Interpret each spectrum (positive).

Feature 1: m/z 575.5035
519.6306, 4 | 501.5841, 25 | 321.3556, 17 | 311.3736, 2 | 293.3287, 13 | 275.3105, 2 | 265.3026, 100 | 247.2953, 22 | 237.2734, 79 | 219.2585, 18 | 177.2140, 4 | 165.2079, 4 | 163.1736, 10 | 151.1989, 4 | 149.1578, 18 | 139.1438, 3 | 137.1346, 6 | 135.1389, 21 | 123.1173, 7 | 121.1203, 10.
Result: Tentative composition C37H67O4+. This scan alone may not settle the call. Much of the strong signal is not assigned to this ion. It comes off at 19.3 min.

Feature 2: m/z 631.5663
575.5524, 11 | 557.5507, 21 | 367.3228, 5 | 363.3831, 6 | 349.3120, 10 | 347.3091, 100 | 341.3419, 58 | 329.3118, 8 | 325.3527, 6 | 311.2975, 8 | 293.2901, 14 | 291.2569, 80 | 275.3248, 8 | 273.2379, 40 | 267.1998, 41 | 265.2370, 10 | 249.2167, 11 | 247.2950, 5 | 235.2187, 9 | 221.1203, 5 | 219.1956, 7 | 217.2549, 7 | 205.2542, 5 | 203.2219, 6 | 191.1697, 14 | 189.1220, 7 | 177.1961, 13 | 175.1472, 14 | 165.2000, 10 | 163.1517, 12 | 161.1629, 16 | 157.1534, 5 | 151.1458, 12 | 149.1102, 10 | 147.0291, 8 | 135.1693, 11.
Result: Assigned ions: 341.3419 C22H45O2+, 219.1956 C12H27O3+. Tentative composition C41H75O4+. Much of the strong signal is not assigned to this ion. It comes off at 19.4 min.

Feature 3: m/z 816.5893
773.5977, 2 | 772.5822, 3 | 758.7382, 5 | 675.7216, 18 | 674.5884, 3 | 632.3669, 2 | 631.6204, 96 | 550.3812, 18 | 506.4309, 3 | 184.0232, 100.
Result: Tentative composition C48H83NO7P+. This scan alone may not settle the call. It comes off at 19.4 min.

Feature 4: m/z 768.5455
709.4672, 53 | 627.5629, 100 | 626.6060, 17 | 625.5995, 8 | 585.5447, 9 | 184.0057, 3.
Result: Likely the lipid PE 38:5 (C43H76NO8P, [M+H]+). The selected precursor is its M+2 isotope peak. Estimated probability 0.86. It comes off at 19.5 min.

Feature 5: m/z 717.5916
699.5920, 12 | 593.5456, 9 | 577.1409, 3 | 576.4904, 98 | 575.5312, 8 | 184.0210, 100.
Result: Tentative composition C40H82N2O6P+. This scan alone may not settle the call. Much of the strong signal is not assigned to this ion. It comes off at 19.5 min.

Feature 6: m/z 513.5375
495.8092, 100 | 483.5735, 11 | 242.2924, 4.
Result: Likely inorganic or metal-containing ion. This scan alone may not settle the call. Estimated probability 0.78. It comes off at 19.8 min.

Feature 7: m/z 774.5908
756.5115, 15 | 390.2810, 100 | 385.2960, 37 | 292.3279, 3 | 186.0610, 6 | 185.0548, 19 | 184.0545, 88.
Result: Tentative composition C46H80NO8+. It comes off at 19.9 min.

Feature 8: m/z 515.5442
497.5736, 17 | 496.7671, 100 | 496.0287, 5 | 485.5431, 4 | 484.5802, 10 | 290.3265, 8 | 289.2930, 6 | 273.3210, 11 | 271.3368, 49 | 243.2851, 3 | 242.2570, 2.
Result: Likely inorganic or metal-containing ion. This scan alone may not settle the call. Estimated probability 0.78. It comes off at 19.9 min.

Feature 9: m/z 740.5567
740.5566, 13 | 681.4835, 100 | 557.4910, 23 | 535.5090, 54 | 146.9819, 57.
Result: Neutral losses: C3H9N to 681.4835. A weak lead: PC O-32:1, C40H80NO7P, [M+Na]+. Estimated probability 0.55. It comes off at 19.9 min.

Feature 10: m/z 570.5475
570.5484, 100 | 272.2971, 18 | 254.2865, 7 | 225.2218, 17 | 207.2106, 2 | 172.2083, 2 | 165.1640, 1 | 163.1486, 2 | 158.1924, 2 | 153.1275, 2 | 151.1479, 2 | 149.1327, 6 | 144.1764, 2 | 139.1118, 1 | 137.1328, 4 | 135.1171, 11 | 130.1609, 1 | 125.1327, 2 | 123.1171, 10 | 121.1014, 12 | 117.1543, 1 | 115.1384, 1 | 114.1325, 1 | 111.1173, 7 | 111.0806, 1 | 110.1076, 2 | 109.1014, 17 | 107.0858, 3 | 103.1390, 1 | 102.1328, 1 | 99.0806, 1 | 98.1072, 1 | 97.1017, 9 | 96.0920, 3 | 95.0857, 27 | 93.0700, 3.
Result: Small ions: 149.1327 C11H17+, 135.1171 C10H15+, 123.1171 C9H15+, 121.1014 C9H13+, 111.1173 C8H15+, 109.1014 C8H13+, 97.1017 C7H13+, 95.0857 C7H11+. No formula scored well. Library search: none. It comes off at 20.0 min.

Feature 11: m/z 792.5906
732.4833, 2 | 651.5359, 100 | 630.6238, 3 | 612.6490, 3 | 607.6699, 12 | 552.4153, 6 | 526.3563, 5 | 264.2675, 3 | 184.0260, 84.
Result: A weak lead: PC 38:4, C46H84NO8P, [M+H-H2O]+. Estimated probability 0.57. It comes off at 20.0 min.

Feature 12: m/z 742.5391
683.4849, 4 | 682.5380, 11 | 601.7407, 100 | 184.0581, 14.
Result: Tentative composition C41H77NO8P+. Much of the strong signal is not assigned to this ion. It comes off at 20.1 min.

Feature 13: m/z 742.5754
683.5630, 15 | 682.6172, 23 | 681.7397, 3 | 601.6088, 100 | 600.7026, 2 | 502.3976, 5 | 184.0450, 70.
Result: Tentative composition C42H81NO7P+. This scan alone may not settle the call. It comes off at 20.2 min.

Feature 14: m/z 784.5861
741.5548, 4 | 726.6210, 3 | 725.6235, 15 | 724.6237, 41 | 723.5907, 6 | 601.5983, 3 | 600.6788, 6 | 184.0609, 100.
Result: A weak lead: PC 36:3, C44H82NO8P, [M+H]+. Estimated probability 0.67. It comes off at 20.3 min.

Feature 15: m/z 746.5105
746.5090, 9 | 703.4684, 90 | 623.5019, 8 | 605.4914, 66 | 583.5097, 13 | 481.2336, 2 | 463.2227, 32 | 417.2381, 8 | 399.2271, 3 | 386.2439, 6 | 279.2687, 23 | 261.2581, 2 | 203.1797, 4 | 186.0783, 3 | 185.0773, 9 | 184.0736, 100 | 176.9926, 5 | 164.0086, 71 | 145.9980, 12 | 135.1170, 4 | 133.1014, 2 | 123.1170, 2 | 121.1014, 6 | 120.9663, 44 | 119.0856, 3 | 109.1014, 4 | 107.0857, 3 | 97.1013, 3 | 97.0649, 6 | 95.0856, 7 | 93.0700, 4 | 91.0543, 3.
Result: Neutral losses: C2H8NO4P to 605.4914. Tentative composition C41H74NNaO7P+. This scan alone may not settle the call. Estimated probability 0.71. It comes off at 20.3 min.

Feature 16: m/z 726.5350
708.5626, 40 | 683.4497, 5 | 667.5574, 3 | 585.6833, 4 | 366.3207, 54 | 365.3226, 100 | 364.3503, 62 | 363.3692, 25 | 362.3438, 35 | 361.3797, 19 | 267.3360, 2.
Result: Tentative composition C41H75NO7P+. The selected precursor is its M+2 isotope peak. It comes off at 20.3 min.

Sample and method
Organism: Homo sapiens
Instrument: LTQ Orbitrap Velos
Study design: Lipidomics of human HEK293T cells to see how SARS-CoV-2 changes host lipids. Cells were either infected with SARS-CoV-2 or mock-infected, or transfected with individual viral proteins or an empty vector control.
Sample metadata: treatment: viral protein NSP10 plasmid; material: cells; time: 48 h; strain: HEK293T
Data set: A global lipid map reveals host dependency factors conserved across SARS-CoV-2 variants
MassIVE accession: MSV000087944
